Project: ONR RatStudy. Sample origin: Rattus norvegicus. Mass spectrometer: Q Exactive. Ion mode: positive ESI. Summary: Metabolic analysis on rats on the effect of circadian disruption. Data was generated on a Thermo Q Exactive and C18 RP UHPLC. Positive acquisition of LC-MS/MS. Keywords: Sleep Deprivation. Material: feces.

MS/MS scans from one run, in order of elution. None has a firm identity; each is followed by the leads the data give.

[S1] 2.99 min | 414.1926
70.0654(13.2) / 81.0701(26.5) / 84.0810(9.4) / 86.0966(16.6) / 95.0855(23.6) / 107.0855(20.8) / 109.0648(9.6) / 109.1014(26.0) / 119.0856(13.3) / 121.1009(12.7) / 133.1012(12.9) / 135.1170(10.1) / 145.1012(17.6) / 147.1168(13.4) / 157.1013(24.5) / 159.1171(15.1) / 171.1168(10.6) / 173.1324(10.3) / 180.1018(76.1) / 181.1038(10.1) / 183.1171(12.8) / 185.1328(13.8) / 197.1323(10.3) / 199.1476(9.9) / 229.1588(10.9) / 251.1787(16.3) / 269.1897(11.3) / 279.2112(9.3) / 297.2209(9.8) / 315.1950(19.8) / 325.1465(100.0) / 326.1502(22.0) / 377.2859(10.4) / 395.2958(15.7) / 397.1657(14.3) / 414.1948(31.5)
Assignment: Neutral losses: NH3 to 397.1657. Candidate ion formulas, none certain: C23H28NO6+ (96% of fragment height). Under C23H28NO6+: fragments: 397.1657 C23H25O6+, 315.1950 C20H27O3+, 279.2112 C21H27+, 269.1897 C19H25O+, 251.1787 C19H23+, 229.1588 C16H21O+, 199.1476 C15H19+, 197.1323 C15H17+, 185.1328 C14H17+, 183.1171 C14H15+, 180.1018 C10H14NO2+, 173.1324 C13H17+, 171.1168 C13H15+, 159.1171 C12H15+, 157.1013 C12H13+, 147.1168 C11H15+, 145.1012 C11H13+, 135.1170 C10H15+, 119.0856 C9H11+, 109.1014 C8H13+, 109.0648 C7H9O+, 107.0855 C8H11+, 95.0855 C7H11+, 81.0701 C6H9+.

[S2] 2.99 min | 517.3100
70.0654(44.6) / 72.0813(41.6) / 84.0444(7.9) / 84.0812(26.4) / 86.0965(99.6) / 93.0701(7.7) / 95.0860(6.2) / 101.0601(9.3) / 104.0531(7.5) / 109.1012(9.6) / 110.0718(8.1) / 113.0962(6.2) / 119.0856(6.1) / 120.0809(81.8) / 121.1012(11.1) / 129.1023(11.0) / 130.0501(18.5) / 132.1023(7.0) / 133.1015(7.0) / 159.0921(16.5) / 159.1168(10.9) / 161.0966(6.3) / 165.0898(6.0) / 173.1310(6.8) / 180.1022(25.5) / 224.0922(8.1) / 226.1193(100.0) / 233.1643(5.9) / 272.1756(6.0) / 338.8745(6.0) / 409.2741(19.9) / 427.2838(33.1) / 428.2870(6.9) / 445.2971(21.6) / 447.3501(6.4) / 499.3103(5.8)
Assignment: Fragments with one fitting formula: 159.1168 C12H15+, 159.0921 C10H11N2+, 132.1023 C6H14NO2+, 130.0501 C5H8NO3+, 120.0809 C8H10N+, 119.0856 C9H11+, 109.1012 C8H13+, 101.0601 C5H9O2+, 95.0860 C7H11+, 93.0701 C7H9+, 86.0965 C5H12N+, 84.0812 C5H10N+, 84.0444 C4H6NO+, 72.0813 C4H10N+, 70.0654 C4H8N+. Candidate ion formulas, none certain: C29H45N2O4S+ (95% of fragment height).

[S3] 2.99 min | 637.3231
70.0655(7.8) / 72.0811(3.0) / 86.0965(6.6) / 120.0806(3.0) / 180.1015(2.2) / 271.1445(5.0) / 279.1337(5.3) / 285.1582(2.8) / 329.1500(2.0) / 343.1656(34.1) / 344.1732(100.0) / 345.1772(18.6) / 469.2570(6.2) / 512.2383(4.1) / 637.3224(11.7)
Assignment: Likely formula C17H22N2O4 ([2M+H]+, ion C34H45N4O8+). Another ion of the same compound would help confirm this. Estimated probability 0.78.
Peak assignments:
  637.3224: precursor
  512.2383: C27H34N3O7+
  344.1732: C19H24N2O4+•
  343.1656: C19H23N2O4+
  279.1337: C14H19N2O4+
  271.1445: C16H19N2O2+
  86.0965: C5H12N+
  70.0655: C4H8N+

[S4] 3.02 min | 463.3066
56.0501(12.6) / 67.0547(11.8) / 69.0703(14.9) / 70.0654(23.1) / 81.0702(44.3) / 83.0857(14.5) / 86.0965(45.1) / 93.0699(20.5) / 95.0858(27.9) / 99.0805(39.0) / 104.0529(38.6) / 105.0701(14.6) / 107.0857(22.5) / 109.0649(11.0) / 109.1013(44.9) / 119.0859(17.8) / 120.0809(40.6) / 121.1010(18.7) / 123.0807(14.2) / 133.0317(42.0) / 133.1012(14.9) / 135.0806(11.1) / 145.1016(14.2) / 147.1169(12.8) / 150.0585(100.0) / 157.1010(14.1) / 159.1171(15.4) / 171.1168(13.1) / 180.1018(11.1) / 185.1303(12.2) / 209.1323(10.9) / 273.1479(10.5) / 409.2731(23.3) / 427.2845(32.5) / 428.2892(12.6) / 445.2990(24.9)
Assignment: Neutral losses: 2 H2O to 427.2845. Fragments with one fitting formula: 171.1168 C13H15+, 159.1171 C12H15+, 157.1010 C12H13+, 147.1169 C11H15+, 145.1016 C11H13+, 123.0807 C8H11O+, 120.0809 C8H10N+, 119.0859 C9H11+, 109.1013 C8H13+, 107.0857 C8H11+, 105.0701 C8H9+, 95.0858 C7H11+, 93.0699 C7H9+, 86.0965 C5H12N+, 83.0857 C6H11+, 81.0702 C6H9+, 70.0654 C4H8N+, 69.0703 C5H9+, 67.0547 C5H7+, 56.0501 C3H6N+.

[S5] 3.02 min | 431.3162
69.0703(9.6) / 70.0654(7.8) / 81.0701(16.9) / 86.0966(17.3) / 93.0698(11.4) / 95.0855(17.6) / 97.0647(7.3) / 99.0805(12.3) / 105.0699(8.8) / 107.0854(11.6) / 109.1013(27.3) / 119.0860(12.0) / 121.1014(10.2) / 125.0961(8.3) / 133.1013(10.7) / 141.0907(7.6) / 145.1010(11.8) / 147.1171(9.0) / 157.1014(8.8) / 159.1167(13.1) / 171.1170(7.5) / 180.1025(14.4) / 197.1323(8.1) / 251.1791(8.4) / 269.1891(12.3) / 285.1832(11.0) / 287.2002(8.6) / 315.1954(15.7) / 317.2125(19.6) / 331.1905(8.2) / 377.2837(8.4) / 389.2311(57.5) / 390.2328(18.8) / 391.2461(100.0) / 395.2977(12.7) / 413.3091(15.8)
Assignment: Fragments with one fitting formula: 171.1170 C13H15+, 159.1167 C12H15+, 157.1014 C12H13+, 147.1171 C11H15+, 145.1010 C11H13+, 119.0860 C9H11+, 109.1013 C8H13+, 107.0854 C8H11+, 105.0699 C8H9+, 95.0855 C7H11+, 93.0698 C7H9+, 86.0966 C5H12N+, 81.0701 C6H9+, 70.0654 C4H8N+, 69.0703 C5H9+.

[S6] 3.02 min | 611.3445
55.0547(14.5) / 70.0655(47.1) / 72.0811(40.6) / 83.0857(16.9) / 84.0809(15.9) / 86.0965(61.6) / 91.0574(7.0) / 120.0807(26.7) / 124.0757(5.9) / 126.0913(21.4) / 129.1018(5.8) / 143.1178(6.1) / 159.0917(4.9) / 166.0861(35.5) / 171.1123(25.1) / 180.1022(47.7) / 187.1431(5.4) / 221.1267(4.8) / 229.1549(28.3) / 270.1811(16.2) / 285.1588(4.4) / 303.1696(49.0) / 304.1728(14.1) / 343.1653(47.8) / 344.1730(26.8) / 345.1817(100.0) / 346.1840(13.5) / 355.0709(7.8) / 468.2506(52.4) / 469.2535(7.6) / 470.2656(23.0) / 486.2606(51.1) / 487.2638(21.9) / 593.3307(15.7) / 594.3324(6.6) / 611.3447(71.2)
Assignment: Likely formula C33H46N4O7 ([M+H]+, ion C33H47N4O7+). Likely class: Tetrapyrroles and derivatives. Estimated probability 0.88.
Peak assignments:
  611.3447: precursor
  593.3307: C33H45N4O6+ loss of H2O
  486.2606: C26H36N3O6+
  470.2656: C26H36N3O5+
  468.2506: C26H34N3O5+
  345.1817: C19H25N2O4+
  344.1730: C19H24N2O4+•
  343.1653: C19H23N2O4+
  303.1696: C17H23N2O3+
  285.1588: C17H21N2O2+
  270.1811: C13H24N3O3+
  229.1549: C11H21N2O3+
  180.1022: C10H14NO2+
  171.1123: C8H15N2O2+
  166.0861: C9H12NO2+
  159.0917: C10H11N2+
  143.1178: C7H15N2O+
  129.1018: C6H13N2O+
  126.0913: C7H12NO+
  124.0757: C7H10NO+
  120.0807: C8H10N+
  86.0965: C5H12N+
  84.0809: C5H10N+
  83.0857: C6H11+
  72.0811: C4H10N+
  70.0655: C4H8N+
  55.0547: C4H7+

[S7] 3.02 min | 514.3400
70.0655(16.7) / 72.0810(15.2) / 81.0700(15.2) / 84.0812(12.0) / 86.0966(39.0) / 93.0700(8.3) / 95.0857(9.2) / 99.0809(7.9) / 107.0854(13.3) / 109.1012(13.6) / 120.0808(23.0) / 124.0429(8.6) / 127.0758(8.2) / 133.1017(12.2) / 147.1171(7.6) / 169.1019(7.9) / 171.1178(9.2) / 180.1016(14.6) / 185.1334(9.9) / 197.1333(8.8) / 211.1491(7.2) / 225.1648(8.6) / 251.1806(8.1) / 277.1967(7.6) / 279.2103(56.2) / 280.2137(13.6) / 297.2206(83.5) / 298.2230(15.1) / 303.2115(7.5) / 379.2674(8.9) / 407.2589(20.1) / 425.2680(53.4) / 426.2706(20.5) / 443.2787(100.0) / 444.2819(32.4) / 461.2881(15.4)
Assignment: Ion formula probably C27H48NO8+. Estimated probability 0.78.
Peak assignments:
  461.2881: C27H41O6+ loss of 2 H2O + NH3
  443.2787: C27H39O5+ loss of H9NO3
  425.2680: C27H37O4+ loss of H11NO4
  379.2674: C19H39O7+
  279.2103: C21H27+
  277.1967: C21H25+
  251.1806: C19H23+
  225.1648: C17H21+
  211.1491: C16H19+
  197.1333: C15H17+
  185.1334: C14H17+
  180.1016: C10H14NO2+
  171.1178: C13H15+
  169.1019: C13H13+
  147.1171: C11H15+
  127.0758: C7H11O2+
  109.1012: C8H13+
  107.0854: C8H11+
  99.0809: C6H11O+
  95.0857: C7H11+
  93.0700: C7H9+
  81.0700: C6H9+

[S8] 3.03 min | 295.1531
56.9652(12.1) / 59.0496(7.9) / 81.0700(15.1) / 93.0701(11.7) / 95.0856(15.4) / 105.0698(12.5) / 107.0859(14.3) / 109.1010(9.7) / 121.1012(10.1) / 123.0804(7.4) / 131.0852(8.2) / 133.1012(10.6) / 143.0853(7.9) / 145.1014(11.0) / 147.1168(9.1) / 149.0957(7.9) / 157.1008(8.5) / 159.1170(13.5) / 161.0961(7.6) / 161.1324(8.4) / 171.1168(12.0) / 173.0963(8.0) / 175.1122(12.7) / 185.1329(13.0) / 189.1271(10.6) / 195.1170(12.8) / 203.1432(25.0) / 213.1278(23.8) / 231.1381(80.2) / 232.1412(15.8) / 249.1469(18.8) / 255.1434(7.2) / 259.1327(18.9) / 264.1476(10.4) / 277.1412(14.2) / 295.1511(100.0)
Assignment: Neutral losses: 2 H2O to 259.1327, CH2O2 to 249.1469, CH2O2 + H2O to 231.1381. Candidate ion formulas, none certain: C16H23O5+ (81% of fragment height); C14H22F3O3+ (86% of fragment height). The first would be C16H22O5 as [M+H]+. Under C16H23O5+: peaks explained: 259.1327 C16H19O3+, 231.1381 C15H19O2+, 213.1278 C15H17O+, 203.1432 C14H19O+, 195.1170 C15H15+, 189.1271 C13H17O+, 185.1329 C14H17+, 175.1122 C12H15O+, 173.0963 C12H13O+, 171.1168 C13H15+, 161.1324 C12H17+, 161.0961 C11H13O+, 159.1170 C12H15+, 157.1008 C12H13+, 149.0957 C10H13O+, 147.1168 C11H15+, 145.1014 C11H13+, 143.0853 C11H11+, 131.0852 C10H11+, 123.0804 C8H11O+, 109.1010 C8H13+, 107.0859 C8H11+, 105.0698 C8H9+, 95.0856 C7H11+, 93.0701 C7H9+, 81.0700 C6H9+, 59.0496 C3H7O+.

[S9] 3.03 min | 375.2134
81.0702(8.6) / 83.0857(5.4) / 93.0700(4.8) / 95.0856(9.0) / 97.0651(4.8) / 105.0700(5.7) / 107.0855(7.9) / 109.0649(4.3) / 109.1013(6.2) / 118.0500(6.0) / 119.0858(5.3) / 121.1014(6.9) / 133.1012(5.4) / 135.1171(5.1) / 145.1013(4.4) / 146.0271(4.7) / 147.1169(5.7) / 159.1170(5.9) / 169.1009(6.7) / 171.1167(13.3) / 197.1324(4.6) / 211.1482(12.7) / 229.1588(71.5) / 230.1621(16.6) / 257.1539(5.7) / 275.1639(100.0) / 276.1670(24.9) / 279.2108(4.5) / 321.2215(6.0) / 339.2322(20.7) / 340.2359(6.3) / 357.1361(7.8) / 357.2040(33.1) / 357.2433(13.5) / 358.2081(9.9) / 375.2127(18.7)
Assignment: Ion formula probably C20H32NaO5+. A better scan would help confirm this. Estimated probability 0.75.
Peak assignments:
  375.2127: precursor
  357.2040: C20H30NaO4+ loss of H2O
  275.1639: C17H23O3+
  257.1539: C17H21O2+
  229.1588: C16H21O+
  197.1324: C15H17+
  171.1167: C13H15+
  169.1009: C13H13+
  159.1170: C12H15+
  147.1169: C11H15+
  145.1013: C11H13+
  135.1171: C10H15+
  119.0858: C9H11+
  109.1013: C8H13+
  109.0649: C7H9O+
  107.0855: C8H11+
  105.0700: C8H9+
  97.0651: C6H9O+
  95.0856: C7H11+
  93.0700: C7H9+
  83.0857: C6H11+
  81.0702: C6H9+

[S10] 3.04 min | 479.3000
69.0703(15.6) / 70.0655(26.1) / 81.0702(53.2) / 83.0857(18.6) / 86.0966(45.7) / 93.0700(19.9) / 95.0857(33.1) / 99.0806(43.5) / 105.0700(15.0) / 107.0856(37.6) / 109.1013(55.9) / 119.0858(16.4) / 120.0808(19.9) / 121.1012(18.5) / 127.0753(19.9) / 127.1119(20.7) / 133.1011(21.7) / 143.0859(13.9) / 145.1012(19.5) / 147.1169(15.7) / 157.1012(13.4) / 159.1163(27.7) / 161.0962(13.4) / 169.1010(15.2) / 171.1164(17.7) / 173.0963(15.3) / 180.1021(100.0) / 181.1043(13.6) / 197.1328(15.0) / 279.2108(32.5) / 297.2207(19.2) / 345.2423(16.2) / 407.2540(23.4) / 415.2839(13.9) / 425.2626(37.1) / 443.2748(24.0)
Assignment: Neutral losses: CH2O2 + H2O to 415.2839. Fragments with one fitting formula: 171.1164 C13H15+, 169.1010 C13H13+, 159.1163 C12H15+, 157.1012 C12H13+, 147.1169 C11H15+, 145.1012 C11H13+, 143.0859 C11H11+, 120.0808 C8H10N+, 119.0858 C9H11+, 109.1013 C8H13+, 107.0856 C8H11+, 105.0700 C8H9+, 95.0857 C7H11+, 93.0700 C7H9+, 86.0966 C5H12N+, 83.0857 C6H11+, 81.0702 C6H9+, 70.0655 C4H8N+, 69.0703 C5H9+.

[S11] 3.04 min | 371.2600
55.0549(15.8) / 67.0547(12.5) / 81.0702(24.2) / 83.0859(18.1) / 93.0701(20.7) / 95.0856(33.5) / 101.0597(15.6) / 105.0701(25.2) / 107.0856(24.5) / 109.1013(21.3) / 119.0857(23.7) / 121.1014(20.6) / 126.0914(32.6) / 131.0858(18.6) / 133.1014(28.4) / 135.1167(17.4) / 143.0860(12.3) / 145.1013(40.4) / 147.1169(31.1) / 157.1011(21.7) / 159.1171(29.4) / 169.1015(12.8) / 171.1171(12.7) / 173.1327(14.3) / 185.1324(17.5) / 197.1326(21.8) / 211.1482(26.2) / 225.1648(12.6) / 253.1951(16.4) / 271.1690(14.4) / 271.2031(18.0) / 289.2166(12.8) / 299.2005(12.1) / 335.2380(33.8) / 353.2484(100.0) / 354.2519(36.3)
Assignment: Neutral losses: H2O to 353.2484, 2 H2O to 335.2380. Fragments with one fitting formula: 173.1327 C13H17+, 171.1171 C13H15+, 169.1015 C13H13+, 159.1171 C12H15+, 157.1011 C12H13+, 147.1169 C11H15+, 145.1013 C11H13+, 143.0860 C11H11+, 135.1167 C10H15+, 131.0858 C10H11+, 119.0857 C9H11+, 109.1013 C8H13+, 107.0856 C8H11+, 105.0701 C8H9+, 95.0856 C7H11+, 93.0701 C7H9+, 83.0859 C6H11+, 81.0702 C6H9+, 67.0547 C5H7+, 55.0549 C4H7+.

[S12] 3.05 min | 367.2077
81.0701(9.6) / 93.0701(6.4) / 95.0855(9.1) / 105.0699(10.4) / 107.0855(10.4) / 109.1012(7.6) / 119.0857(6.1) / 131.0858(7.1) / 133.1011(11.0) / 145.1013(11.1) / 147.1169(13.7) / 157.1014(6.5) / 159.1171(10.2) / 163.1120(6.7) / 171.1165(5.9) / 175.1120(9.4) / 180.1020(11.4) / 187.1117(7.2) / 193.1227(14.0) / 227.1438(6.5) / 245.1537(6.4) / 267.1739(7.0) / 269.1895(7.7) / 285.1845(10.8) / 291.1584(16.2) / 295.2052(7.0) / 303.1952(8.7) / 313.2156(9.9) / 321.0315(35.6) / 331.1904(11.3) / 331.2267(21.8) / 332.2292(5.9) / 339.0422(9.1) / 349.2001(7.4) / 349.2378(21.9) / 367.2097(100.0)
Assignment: Ion formula probably C18H32NaO6+. Another ion of the same compound would help confirm this. Estimated probability 0.59.
Peak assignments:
  367.2097: precursor
  349.2001: C18H30NaO5+ loss of H2O
  303.1952: C17H28NaO3+ loss of CH2O2 + H2O
  245.1537: C16H21O2+
  227.1438: C16H19O+
  193.1227: C12H17O2+
  187.1117: C13H15O+
  175.1120: C12H15O+
  171.1165: C13H15+
  163.1120: C11H15O+
  159.1171: C12H15+
  157.1014: C12H13+
  147.1169: C11H15+
  145.1013: C11H13+
  131.0858: C10H11+
  119.0857: C9H11+
  109.1012: C8H13+
  107.0855: C8H11+
  105.0699: C8H9+
  95.0855: C7H11+
  93.0701: C7H9+
  81.0701: C6H9+

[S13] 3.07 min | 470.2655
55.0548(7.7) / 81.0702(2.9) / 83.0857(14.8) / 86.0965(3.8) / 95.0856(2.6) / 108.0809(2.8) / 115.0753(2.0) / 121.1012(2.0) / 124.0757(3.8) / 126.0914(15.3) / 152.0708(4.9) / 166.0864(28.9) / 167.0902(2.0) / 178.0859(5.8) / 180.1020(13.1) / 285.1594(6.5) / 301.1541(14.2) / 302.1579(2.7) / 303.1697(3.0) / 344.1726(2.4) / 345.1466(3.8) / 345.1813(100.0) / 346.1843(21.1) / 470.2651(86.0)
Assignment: Ion formula probably C26H36N3O5+. May be an in-source fragment. Estimated probability 0.88.
Peak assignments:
  470.2651: precursor
  345.1813: C19H25N2O4+
  301.1541: C17H21N2O3+
  285.1594: C17H21N2O2+
  180.1020: C10H14NO2+
  178.0859: C10H12NO2+
  166.0864: C9H12NO2+
  152.0708: C8H10NO2+
  126.0914: C7H12NO+
  83.0857: C6H11+
  55.0548: C4H7+

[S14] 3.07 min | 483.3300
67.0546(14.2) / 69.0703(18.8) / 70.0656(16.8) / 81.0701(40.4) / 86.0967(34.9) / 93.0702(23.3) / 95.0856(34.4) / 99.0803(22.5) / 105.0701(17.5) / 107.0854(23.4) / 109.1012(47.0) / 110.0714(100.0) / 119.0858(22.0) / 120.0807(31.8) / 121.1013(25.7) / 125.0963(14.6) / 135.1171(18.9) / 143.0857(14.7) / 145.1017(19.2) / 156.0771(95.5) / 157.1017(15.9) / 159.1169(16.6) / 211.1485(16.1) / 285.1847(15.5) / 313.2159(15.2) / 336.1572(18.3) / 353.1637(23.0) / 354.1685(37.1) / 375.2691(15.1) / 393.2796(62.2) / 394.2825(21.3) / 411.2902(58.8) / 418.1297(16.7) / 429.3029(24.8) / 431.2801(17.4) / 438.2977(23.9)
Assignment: Fragments with one fitting formula: 159.1169 C12H15+, 157.1017 C12H13+, 145.1017 C11H13+, 143.0857 C11H11+, 135.1171 C10H15+, 120.0807 C8H10N+, 119.0858 C9H11+, 109.1012 C8H13+, 107.0854 C8H11+, 105.0701 C8H9+, 95.0856 C7H11+, 93.0702 C7H9+, 86.0967 C5H12N+, 81.0701 C6H9+, 70.0656 C4H8N+, 69.0703 C5H9+, 67.0546 C5H7+.

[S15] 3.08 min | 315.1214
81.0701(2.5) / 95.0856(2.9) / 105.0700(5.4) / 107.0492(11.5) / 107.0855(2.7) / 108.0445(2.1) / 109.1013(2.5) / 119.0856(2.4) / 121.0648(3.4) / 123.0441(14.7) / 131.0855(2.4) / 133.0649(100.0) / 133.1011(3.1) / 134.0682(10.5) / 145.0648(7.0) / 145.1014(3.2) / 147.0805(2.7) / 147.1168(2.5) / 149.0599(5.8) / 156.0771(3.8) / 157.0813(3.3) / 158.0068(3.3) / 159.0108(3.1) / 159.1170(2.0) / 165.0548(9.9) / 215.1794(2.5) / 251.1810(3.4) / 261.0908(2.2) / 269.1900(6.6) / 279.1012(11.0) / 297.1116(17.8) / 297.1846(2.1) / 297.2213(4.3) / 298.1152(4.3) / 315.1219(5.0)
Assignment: [M+H]+ of C18H18O5; a weak lead is 6-Hydroxyenterolactone, O=C1OCC(Cc2cccc(O)c2)C1Cc1cc(O)ccc1O or something close to it. Likely class: Furanoid lignans. Estimated probability 0.52.
Peak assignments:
  315.1219: precursor
  297.1116: C18H17O4+ loss of H2O
  279.1012: C18H15O3+ loss of 2 H2O
  165.0548: C9H9O3+
  149.0599: C9H9O2+
  145.0648: C10H9O+
  133.0649: C9H9O+
  123.0441: C7H7O2+
  107.0492: C7H7O+
  105.0700: C8H9+
Ranked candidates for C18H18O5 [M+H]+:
  5-Hydroxyenterolactone, O=C1OCC(Cc2cccc(O)c2)C1Cc1cc(O)cc(O)c1 26%
  4'-Hydroxyenterolactone, O=C1OCC(Cc2ccc(O)c(O)c2)C1Cc1cccc(O)c1 10%
  4-Hydroxyenterolactone, O=C1OCC(Cc2cccc(O)c2)C1Cc1ccc(O)c(O)c1 8%
  6'-Hydroxyenterolactone, O=C1OCC(Cc2cc(O)ccc2O)C1Cc1cccc(O)c1 4%
  6-Hydroxyenterolactone, O=C1OCC(Cc2cccc(O)c2)C1Cc1cc(O)ccc1O 4%
  none of these 48%
